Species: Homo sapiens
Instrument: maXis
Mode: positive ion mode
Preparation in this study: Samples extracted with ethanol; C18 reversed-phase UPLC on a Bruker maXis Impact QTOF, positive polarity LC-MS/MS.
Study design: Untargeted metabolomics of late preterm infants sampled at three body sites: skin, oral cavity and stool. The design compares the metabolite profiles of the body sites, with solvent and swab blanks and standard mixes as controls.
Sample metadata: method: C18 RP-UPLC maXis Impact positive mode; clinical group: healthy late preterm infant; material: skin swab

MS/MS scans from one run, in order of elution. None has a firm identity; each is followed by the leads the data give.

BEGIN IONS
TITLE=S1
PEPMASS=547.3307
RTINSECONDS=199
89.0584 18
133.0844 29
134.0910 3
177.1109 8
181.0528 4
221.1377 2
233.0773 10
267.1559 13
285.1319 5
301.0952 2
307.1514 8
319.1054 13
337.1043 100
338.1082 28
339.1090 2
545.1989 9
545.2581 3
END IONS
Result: The ion is C24H51O13+. Much of the strong signal is not assigned to this ion.

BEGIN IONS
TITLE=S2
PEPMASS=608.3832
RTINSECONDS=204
89.0586 23 C4H9O2+ (*CCOCCO)
133.0850 55 C6H13O3+ (*CCOCCOCCO)
134.0887 6
175.0938 4
177.1128 28 C8H17O4+ (*CCOCCOCCOCCO)
178.1107 4
221.1355 7 C10H21O5+ (*CCOCCOCCOCCOCCO)
267.1564 100 C15H23O4+
268.1596 11
291.1208 7 C16H19O5+
293.1317 6
337.1059 6
365.1372 17
367.1746 4
367.2022 4
591.3564 16 C26H55O14+ (loss of NH3)
592.3635 4
608.3824 6 C26H58NO14+ (precursor)
END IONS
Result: Likely HO-PEG13-OH, OCCOCCOCCOCCOCCOCCOCCOCCOCCOCCOCCOCCOCCO (C26H54O14, [M+NH4]+). Class: Organooxygen compounds. Estimated probability 0.72.
Candidates for C26H54O14 [M+NH4]+, with the chance of each: HO-PEG13-OH, OCCOCCOCCOCCOCCOCCOCCOCCOCCOCCOCCOCCOCCO: 0.72; none of these: 0.28

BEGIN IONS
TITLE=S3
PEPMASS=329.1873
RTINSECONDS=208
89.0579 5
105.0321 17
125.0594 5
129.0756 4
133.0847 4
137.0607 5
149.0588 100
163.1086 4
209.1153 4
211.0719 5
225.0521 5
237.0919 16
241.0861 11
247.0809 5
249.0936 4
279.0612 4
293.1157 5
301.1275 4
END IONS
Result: Tentative formulas, best first: C19H25N2O3+ (score 0.39, explains 62%). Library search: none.

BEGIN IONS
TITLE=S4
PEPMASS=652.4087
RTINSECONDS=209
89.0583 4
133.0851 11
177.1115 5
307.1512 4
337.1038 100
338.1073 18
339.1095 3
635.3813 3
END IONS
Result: Ion formula probably C28H62NO15+.

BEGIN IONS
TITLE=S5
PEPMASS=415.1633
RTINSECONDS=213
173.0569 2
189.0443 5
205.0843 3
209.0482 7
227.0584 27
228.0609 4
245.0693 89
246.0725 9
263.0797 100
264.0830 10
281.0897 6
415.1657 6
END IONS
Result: Ion formula probably C19H27O10+. Possibly formed in the source. Much of the strong signal is not assigned to this ion.

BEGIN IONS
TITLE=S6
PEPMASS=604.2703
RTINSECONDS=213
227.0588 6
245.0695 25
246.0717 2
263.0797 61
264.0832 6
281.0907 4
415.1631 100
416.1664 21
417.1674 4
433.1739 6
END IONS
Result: Ion C30H39N5NaO7+, likely [M+Na]+ of C30H39N5O7; structure open. Another ion of the same compound would help confirm this. Estimated probability 0.71.

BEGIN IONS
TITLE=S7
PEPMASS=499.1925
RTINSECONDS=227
151.0385 71 C8H7O3+
152.0416 5
153.0545 9 C8H9O3+
169.0477 8
185.0802 23 C9H13O4+
186.0806 3
215.0237 3
233.0772 3
285.0625 6 C12H13O8+
289.1053 5
289.1402 5
291.1544 3
295.0809 10
301.1004 4 C15H18NaO5+ (loss of C10H14O4)
305.0259 3
305.0890 3 C12H17O9+ (loss of C13H15Na)
497.2405 3
499.1916 100 C25H32NaO9+ (precursor)
END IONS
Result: Ion C25H32NaO9+, likely [M+Na]+ of C25H32O9; structure open. Another ion of the same compound would help confirm this. Estimated probability 0.84.

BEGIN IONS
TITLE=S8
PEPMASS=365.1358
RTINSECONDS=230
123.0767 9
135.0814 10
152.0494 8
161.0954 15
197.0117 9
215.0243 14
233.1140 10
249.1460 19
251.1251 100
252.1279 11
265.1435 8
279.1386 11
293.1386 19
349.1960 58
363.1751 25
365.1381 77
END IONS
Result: Ion formula probably C20H22NaO5+. This scan alone may not settle the call.

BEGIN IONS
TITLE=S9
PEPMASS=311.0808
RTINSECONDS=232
92.0483 18 C6H6N+ (*c1ccc(N)cc1)
105.0322 3
108.0436 34 C6H6NO+
109.0467 3
110.0580 3
127.0491 4
141.0520 4
149.0584 4 C9H9O2+ (loss of C3H6N4O2S)
154.0605 11 C6H8N3O2+ (*Nc1cc(OC)nc(OC)n1)
155.0686 7 C8H11O3+ (loss of C4H4N4OS)
156.0111 40 C6H6NO2S+ (*S(=O)(=O)c1ccc(N)cc1)
156.0764 100 C6H10N3O2+ (*Nc1cc(OC)nc(OC)n1)
157.0785 7
173.0583 7
218.0233 7 C6H8N3O4S+ (*S(=O)(=O)Nc1cc(OC)nc(OC)n1)
230.0805 4
245.1030 9 C12H13N4O2+ (loss of H2O2S)
311.0799 15 C12H15N4O4S+ (precursor)
END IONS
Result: Likely Sulfadimethoxine, COc1cc(NS(=O)(=O)c2ccc(N)cc2)nc(OC)n1 (C12H14N4O4S, [M+H]+). Class: Benzene and substituted derivatives. Estimated probability 0.79.
Candidates for C12H14N4O4S [M+H]+, with the chance of each: Sulfadimethoxine, COc1cc(NS(=O)(=O)c2ccc(N)cc2)nc(OC)n1: 0.79; sulphamoprine, COc1cc(OC)nc(NS(=O)(=O)c2ccc(N)cc2)n1: 0.09; Sulfadoxine, COc1ncnc(NS(=O)(=O)c2ccc(N)cc2)c1OC: 0.05; none of these: 0.07

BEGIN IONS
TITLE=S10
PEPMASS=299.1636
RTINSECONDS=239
95.0839 5 C7H11+
105.0705 4 C8H9+ (loss of C11H14O3)
107.0482 100 C7H7O+ (loss of C12H16O2)
108.0517 8
133.0654 14 C9H9O+ (loss of C10H14O2)
145.0645 6 C10H9O+ (loss of C9H14O2)
147.0786 7 C10H11O+ (loss of C9H12O2)
163.1145 7
183.0092 4
187.1149 8
201.0212 5
211.0771 4
239.0368 3
241.0762 4
259.0838 11
275.0573 3
277.0934 6
297.1661 3
END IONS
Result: The ion is C19H23O3+. This scan alone may not settle the call. Estimated probability 0.98.

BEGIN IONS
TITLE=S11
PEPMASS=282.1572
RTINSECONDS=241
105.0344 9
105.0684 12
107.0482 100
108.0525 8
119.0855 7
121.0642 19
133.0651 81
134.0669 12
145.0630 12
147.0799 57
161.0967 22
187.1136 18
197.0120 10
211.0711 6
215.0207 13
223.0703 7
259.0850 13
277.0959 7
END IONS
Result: No formula scored well. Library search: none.

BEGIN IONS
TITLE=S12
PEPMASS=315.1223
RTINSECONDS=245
98.9750 4
105.0327 33 C7H5O+
107.0485 12 C7H7O+
116.9849 3
149.0588 100 C9H9O2+ (loss of C9H10O3)
150.0624 11
158.9970 2
177.0048 2
189.0061 2
201.0066 3
END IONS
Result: [M+H]+ of C18H18O5; best candidate, uncertain: Diethylene glycol dibenzoate, O=C(OCCOCCOC(=O)c1ccccc1)c1ccccc1. Estimated probability 0.55.
Candidates for C18H18O5 [M+H]+, with the chance of each: Diethylene glycol dibenzoate, O=C(OCCOCCOC(=O)c1ccccc1)c1ccccc1: 0.55; none of these: 0.45

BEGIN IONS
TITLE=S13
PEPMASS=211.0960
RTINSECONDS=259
77.0366 5 C6H5+ (loss of C5H10O4)
95.0489 6 C6H7O+ (loss of C5H8O3)
105.0328 100 C7H5O+ (loss of C4H10O3)
106.0343 10
149.0596 49 C9H9O2+ (loss of C2H6O2)
END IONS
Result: Tentatively 2-(2-Hydroxyethoxy)ethyl benzoate, O=C(OCCOCCO)c1ccccc1 or a related isomer (C11H14O4, [M+H]+). Class: Benzene and substituted derivatives. Estimated probability 0.52.
Candidates for C11H14O4 [M+H]+, with the chance of each: 2-(2-Hydroxyethoxy)ethyl benzoate, O=C(OCCOCCO)c1ccccc1: 0.44; none of these: 0.56

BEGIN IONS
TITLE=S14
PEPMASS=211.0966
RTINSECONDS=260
95.0469 7 C6H7O+ (loss of C5H8O3)
105.0335 100 C7H5O+ benzoyl
106.0370 10
149.0584 56 C9H9O2+ (*CCOC(=O)c1ccccc1)
150.0609 5
201.0729 4
END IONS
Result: Likely 2-(2-Hydroxyethoxy)ethyl benzoate, O=C(OCCOCCO)c1ccccc1 (C11H14O4, [M+H]+). Estimated probability 0.76.
Candidates for C11H14O4 [M+H]+, with the chance of each: 2-(2-Hydroxyethoxy)ethyl benzoate, O=C(OCCOCCO)c1ccccc1: 0.76; none of these: 0.24

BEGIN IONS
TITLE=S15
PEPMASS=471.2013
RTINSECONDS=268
126.0554 19
133.0648 17 C9H9O+
137.0621 18
161.0608 20 C10H9O2+
162.0677 37
163.0742 11 C10H11O2+
185.0977 11
229.0871 13 C14H13O3+
233.0800 22
235.0722 18
236.0831 11
261.1097 42
262.1136 14
267.0999 14
277.1210 14 C17H18NaO2+ (loss of C7H14O6)
309.1492 100 C20H21O3+ (loss of C4H11NaO5)
310.1543 24
469.2437 17
END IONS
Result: Ion C24H32NaO8+, likely [M+Na]+ of C24H32O8; structure open. This scan alone may not settle the call. Estimated probability 0.75.
